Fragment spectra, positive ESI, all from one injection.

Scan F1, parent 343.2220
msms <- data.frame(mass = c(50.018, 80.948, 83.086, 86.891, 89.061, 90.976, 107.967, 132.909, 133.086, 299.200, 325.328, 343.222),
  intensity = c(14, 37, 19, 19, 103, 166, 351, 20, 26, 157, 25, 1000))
Unknown. Retention time: 350 s.

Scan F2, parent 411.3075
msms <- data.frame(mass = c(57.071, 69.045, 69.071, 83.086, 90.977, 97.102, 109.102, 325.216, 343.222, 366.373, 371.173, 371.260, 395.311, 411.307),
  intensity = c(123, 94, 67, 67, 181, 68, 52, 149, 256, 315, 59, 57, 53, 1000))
Best ion formula, uncertain: C24H43O5+. A better scan would help confirm this. Retention time: 351 s.

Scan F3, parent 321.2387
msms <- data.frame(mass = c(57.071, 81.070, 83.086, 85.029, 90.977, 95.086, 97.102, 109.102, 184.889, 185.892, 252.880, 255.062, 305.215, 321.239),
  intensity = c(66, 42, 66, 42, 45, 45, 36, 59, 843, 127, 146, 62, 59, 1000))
Best ion formula, uncertain: C18H34NaO3+. This ion alone may not settle the call. Retention time: 352 s.

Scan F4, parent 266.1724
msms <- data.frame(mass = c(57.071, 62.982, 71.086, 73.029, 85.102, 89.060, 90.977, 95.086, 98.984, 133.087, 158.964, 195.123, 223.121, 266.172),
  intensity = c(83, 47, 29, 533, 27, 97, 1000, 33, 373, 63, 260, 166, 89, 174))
Best ion formula, uncertain: C13H25NNaO3+. This ion alone may not settle the call. Much of the strong signal is not assigned to this ion. Retention time: 352 s.

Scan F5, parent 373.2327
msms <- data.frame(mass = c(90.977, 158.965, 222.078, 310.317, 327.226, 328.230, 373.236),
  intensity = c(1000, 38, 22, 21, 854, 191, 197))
Best ion formula, uncertain: C21H34NaO4+. May be an in-source fragment. Much of the strong signal is not assigned to this ion. Retention time: 354 s.

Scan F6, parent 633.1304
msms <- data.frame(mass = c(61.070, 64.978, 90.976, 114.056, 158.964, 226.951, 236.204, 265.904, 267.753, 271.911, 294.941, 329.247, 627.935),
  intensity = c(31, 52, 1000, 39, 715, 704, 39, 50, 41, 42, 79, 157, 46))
Likely inorganic or metal-containing ion. Estimated probability 0.80. Retention time: 354 s.

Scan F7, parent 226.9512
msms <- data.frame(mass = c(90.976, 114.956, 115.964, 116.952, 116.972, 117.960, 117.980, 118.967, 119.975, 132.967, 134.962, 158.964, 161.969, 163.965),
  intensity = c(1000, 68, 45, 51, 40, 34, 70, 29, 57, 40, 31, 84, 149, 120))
Likely inorganic or metal-containing ion. Estimated probability 0.80. Retention time: 355 s.

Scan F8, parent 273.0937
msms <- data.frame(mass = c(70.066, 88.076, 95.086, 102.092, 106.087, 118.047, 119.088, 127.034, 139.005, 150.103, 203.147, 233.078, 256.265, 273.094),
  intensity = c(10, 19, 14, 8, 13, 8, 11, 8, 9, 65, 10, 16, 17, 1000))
Unknown. Retention time: 355 s.

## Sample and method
Mass spectrometer: Q Exactive
Method: C18 RP-UHPLC, positive mode, Q Exactive
Run type: blank
Project: ONR HumanStudy
